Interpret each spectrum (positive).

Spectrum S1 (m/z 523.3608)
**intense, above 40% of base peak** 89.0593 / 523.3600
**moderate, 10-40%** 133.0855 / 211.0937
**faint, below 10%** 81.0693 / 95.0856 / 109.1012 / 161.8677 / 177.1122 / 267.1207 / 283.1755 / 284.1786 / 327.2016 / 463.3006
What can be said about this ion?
Low-mass fragments fit 95.0856 C7H11+, 89.0593 C4H9O2+, 81.0693 C6H9+. Commonly read as 89.0593 (polyethylene glycol unit), though other structures fit. No formula scored well. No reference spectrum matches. Retention time: 696 s.

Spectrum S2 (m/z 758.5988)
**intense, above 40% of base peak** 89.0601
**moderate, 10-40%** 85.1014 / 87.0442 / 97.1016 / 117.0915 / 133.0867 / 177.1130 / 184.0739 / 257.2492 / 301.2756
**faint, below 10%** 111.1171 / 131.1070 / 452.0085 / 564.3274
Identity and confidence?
[M+NH4]+ of C39H80O12; a weak lead is CCCCCCCCCCCCCCCCCOCCOCCOCCOCCOCCOCCOCCOCCOCCOCCOCCO or something close to it. Likely class: Organooxygen compounds. Retention time: 701 s.
Peak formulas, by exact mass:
  85.1014 = C6H13+
  87.0442 = C4H7O2+
  89.0601 = C4H9O2+
  97.1016 = C7H13+
  111.1171 = C8H15+
  117.0915 = C6H13O2+
  131.1070 = C7H15O2+
  133.0867 = C6H13O3+
  177.1130 = C8H17O4+
  184.0739 = C9H12O4+•
  301.2756 = C21H35N+•

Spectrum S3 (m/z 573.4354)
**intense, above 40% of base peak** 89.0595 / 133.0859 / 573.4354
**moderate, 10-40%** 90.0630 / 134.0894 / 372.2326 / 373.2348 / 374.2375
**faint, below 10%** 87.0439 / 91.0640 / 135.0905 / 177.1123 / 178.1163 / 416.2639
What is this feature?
[M+Na]+ of C30H62O8; a weak lead is CCCCCCCCCCCCCCCCOCCOCCOCCOCCOCCOCCOCCO or something close to it. Likely class: Organooxygen compounds. This ion alone may not settle the call. Retention time: 702 s.
Peak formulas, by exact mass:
  87.0439 = C4H7O2+
  573.4354 = C30H62NaO8+ precursor

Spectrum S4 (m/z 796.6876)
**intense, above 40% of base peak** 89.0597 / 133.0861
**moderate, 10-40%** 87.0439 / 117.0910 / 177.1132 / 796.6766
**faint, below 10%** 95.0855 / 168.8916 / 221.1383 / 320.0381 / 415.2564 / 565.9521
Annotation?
Low-mass fragments fit 133.0861 C6H13O3+, 117.0910 C6H13O2+, 89.0597 C4H9O2+, 87.0439 C4H7O2+. Commonly read as 133.0861 (polyethylene glycol unit), 89.0597 (polyethylene glycol unit), though other structures fit. No formula scored well. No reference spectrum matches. Retention time: 706 s.

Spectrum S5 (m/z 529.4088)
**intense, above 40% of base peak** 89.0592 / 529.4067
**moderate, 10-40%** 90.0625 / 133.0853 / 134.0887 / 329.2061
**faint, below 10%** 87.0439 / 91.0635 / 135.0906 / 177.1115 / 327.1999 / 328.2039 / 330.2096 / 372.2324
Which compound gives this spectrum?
C28H58NaO7+; most likely C28H58O7 as [M+Na]+. No structure assigned. Likely class: Organooxygen compounds. This ion alone may not settle the call. Retention time: 707 s.
Peak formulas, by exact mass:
  87.0439 = C4H7O2+
  529.4067 = C28H58NaO7+ precursor

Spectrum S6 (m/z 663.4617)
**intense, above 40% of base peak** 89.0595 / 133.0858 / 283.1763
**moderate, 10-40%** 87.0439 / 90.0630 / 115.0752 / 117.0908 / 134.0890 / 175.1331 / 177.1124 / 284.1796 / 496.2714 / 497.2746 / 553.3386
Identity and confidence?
Low-mass fragments fit 133.0858 C6H13O3+, 117.0908 C6H13O2+, 115.0752 C6H11O2+, 89.0595 C4H9O2+, 87.0439 C4H7O2+. Commonly read as 133.0858 (polyethylene glycol unit), 89.0595 (polyethylene glycol unit), though other structures fit. No formula scored well. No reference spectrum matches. Retention time: 707 s.

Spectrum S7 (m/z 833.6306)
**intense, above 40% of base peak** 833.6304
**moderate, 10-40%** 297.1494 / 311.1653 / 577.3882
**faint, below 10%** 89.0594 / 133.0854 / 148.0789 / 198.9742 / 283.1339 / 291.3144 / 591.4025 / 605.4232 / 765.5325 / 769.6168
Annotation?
Low-mass fragments fit 89.0594 C4H9O2+. Commonly read as 89.0594 (polyethylene glycol unit), though other structures fit. No formula scored well. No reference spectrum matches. Retention time: 707 s.

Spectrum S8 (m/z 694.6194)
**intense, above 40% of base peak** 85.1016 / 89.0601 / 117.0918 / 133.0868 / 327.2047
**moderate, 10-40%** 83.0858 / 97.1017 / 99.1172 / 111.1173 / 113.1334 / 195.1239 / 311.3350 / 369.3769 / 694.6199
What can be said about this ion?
Low-mass fragments fit 111.1173 C8H15+, 99.1172 C7H15+, 97.1017 C7H13+, 89.0601 C4H9O2+, 85.1016 C6H13+, 83.0858 C6H11+. Commonly read as 89.0601 (polyethylene glycol unit), though other structures fit. No formula scored well. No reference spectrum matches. Retention time: 707 s.

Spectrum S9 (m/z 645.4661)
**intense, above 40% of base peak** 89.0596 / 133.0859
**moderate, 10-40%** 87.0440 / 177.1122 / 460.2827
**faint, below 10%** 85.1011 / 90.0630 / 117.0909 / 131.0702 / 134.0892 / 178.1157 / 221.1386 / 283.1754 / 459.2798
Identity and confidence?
Low-mass fragments fit 133.0859 C6H13O3+, 89.0596 C4H9O2+, 87.0440 C4H7O2+. Commonly read as 133.0859 (polyethylene glycol unit), 89.0596 (polyethylene glycol unit), though other structures fit. No formula scored well. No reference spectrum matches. Retention time: 712 s.

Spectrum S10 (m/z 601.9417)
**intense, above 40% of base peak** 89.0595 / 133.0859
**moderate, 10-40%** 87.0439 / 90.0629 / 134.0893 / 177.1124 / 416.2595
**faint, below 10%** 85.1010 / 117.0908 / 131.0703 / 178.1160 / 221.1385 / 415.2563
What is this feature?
Low-mass fragments fit 133.0859 C6H13O3+, 89.0595 C4H9O2+, 87.0439 C4H7O2+. Commonly read as 133.0859 (polyethylene glycol unit), 89.0595 (polyethylene glycol unit), though other structures fit. No formula scored well. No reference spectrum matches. Retention time: 714 s.

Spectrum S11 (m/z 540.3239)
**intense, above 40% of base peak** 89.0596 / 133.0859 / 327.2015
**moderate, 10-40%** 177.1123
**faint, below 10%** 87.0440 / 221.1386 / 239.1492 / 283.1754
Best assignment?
Low-mass fragments fit 133.0859 C6H13O3+, 89.0596 C4H9O2+. Commonly read as 133.0859 (polyethylene glycol unit), 89.0596 (polyethylene glycol unit), though other structures fit. No formula scored well. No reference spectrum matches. Retention time: 716 s.

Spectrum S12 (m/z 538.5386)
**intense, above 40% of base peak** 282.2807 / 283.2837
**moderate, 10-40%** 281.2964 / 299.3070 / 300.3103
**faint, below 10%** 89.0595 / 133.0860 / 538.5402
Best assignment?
Ion formula C34H69N2O2+; adduct and structure open. The selected precursor is its M+1 isotope peak. Retention time: 717 s.

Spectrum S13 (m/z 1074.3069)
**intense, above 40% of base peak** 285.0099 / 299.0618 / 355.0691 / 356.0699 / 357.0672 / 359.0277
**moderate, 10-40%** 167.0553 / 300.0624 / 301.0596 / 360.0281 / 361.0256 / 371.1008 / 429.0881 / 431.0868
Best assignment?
Reads as siloxane background ion. Retention time: 747 s.

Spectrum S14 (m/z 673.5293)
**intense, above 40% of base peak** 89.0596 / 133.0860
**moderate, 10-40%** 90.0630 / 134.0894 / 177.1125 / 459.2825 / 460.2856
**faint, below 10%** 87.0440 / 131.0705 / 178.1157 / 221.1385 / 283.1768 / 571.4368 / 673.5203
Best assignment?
Best ion formula, uncertain: C34H74NO11+. The selected precursor is its M+1 isotope peak. Retention time: 749 s.

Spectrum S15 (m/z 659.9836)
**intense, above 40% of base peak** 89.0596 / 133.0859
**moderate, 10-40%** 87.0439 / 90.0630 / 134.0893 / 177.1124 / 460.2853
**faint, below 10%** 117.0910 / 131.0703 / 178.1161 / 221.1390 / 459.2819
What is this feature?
Low-mass fragments fit 133.0859 C6H13O3+, 89.0596 C4H9O2+, 87.0439 C4H7O2+. Commonly read as 133.0859 (polyethylene glycol unit), 89.0596 (polyethylene glycol unit), though other structures fit. No formula scored well. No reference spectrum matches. Retention time: 758 s.

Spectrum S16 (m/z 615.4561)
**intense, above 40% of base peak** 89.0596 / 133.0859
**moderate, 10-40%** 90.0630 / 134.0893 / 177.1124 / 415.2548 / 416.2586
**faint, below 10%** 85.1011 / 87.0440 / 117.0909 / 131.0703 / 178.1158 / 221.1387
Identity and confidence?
Low-mass fragments fit 133.0859 C6H13O3+, 89.0596 C4H9O2+, 87.0440 C4H7O2+. Commonly read as 133.0859 (polyethylene glycol unit), 89.0596 (polyethylene glycol unit), though other structures fit. No formula scored well. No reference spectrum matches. Retention time: 759 s.

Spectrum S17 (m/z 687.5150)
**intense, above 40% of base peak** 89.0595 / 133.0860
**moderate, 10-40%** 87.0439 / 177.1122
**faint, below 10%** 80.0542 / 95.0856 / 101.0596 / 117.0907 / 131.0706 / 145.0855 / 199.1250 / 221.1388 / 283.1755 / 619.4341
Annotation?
Low-mass fragments fit 133.0860 C6H13O3+, 101.0596 C5H9O2+, 95.0856 C7H11+, 89.0595 C4H9O2+, 87.0439 C4H7O2+. Commonly read as 133.0860 (polyethylene glycol unit), 89.0595 (polyethylene glycol unit), though other structures fit. No formula scored well. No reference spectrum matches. Retention time: 768 s.

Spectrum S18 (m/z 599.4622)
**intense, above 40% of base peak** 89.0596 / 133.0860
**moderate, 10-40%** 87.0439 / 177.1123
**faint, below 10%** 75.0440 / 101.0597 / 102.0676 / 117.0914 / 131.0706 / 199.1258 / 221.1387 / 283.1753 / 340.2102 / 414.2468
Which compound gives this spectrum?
Low-mass fragments fit 133.0860 C6H13O3+, 117.0914 C6H13O2+, 101.0597 C5H9O2+, 89.0596 C4H9O2+, 87.0439 C4H7O2+, 75.0440 C3H7O2+. Commonly read as 133.0860 (polyethylene glycol unit), 89.0596 (polyethylene glycol unit), though other structures fit. Candidate ion formulas, none certain: C33H63N2O7+ (score 0.13, explains 83%). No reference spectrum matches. Retention time: 781 s.

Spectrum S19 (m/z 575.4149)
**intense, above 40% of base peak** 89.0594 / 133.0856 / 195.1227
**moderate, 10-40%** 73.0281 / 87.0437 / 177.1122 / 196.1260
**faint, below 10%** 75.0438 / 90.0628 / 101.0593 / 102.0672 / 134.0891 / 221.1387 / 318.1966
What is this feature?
C29H60NaO9+; most likely C29H60O9 as [M+Na]+. No structure assigned. Likely class: Organooxygen compounds. This ion alone may not settle the call. Retention time: 785 s.
Peak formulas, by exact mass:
  73.0281 = C3H5O2+
  75.0438 = C3H7O2+
  87.0437 = C4H7O2+
  89.0594 = C4H9O2+
  101.0593 = C5H9O2+
  133.0856 = C6H13O3+
  177.1122 = C8H17O4+
  195.1227 = C8H19O5+
  221.1387 = C10H21O5+

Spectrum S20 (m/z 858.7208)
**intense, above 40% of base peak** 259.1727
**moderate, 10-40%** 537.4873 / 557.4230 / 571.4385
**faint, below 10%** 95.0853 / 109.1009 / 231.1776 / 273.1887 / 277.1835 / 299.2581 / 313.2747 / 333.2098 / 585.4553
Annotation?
Best ion formula, uncertain: C46H100NO12+. This ion alone may not settle the call. Much of the strong signal is not assigned to this ion. Retention time: 807 s.

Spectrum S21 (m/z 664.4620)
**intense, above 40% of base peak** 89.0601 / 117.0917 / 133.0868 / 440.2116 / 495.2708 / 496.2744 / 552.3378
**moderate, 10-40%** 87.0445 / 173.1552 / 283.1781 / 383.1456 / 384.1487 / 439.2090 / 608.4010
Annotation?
Low-mass fragments fit 117.0917 C6H13O2+, 89.0601 C4H9O2+, 87.0445 C4H7O2+. Commonly read as 89.0601 (polyethylene glycol unit), though other structures fit. Candidate ion formulas, none certain: C34H66NO11+ (score 0.16, explains 65%). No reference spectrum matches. Retention time: 812 s.

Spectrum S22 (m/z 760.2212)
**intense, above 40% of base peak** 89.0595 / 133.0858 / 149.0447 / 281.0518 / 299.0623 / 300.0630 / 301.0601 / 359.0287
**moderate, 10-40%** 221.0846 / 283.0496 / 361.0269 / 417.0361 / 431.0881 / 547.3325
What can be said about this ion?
Low-mass fragments fit 133.0858 C6H13O3+, 89.0595 C4H9O2+. Commonly read as 133.0858 (polyethylene glycol unit), 89.0595 (polyethylene glycol unit), though other structures fit. No formula scored well. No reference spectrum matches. Retention time: 816 s.

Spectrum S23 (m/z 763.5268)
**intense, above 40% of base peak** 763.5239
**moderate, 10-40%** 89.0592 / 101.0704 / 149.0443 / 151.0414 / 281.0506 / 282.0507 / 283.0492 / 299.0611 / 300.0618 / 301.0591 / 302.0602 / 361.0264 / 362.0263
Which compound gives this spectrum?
Low-mass fragments fit 101.0704 C4H9N2O+, 89.0592 C4H9O2+. Commonly read as 89.0592 (polyethylene glycol unit), though other structures fit. No formula scored well. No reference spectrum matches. Retention time: 821 s.

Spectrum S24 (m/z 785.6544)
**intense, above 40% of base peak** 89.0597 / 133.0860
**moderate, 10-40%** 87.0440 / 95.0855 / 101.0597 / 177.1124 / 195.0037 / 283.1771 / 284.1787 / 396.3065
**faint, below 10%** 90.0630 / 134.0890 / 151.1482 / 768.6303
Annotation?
C42H90NO11+; most likely C42H86O11 as [M+NH4]+. No structure assigned. The selected precursor is its M+1 isotope peak. Retention time: 829 s.

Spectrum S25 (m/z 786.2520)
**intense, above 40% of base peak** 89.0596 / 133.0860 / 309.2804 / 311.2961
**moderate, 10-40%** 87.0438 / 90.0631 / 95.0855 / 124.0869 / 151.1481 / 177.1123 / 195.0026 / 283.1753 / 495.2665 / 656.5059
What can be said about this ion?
Low-mass fragments fit 151.1481 C11H19+, 133.0860 C6H13O3+, 124.0869 C6H10N3+, 95.0855 C7H11+, 89.0596 C4H9O2+, 87.0438 C4H7O2+. Commonly read as 133.0860 (polyethylene glycol unit), 89.0596 (polyethylene glycol unit), though other structures fit. No formula scored well. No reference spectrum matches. Retention time: 829 s.

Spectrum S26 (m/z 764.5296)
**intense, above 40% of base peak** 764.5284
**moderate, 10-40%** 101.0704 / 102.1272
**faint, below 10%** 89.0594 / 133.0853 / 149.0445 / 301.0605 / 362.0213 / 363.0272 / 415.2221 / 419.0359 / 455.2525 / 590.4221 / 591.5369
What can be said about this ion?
Low-mass fragments fit 149.0445 C5H9O5+, 102.1272 C6H16N+, 101.0704 C4H9N2O+, 89.0594 C4H9O2+. Commonly read as 89.0594 (polyethylene glycol unit), though other structures fit. No formula scored well. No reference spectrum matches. Retention time: 837 s.

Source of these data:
Source: Escherichia coli
MS platform: Orbitrap ID-X
Preparation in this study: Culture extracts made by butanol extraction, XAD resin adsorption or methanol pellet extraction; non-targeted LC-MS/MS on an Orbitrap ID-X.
Sample: medium: LB; extract: methanol pellet extraction; method: Orbitrap ID-X LC-MS/MS
Data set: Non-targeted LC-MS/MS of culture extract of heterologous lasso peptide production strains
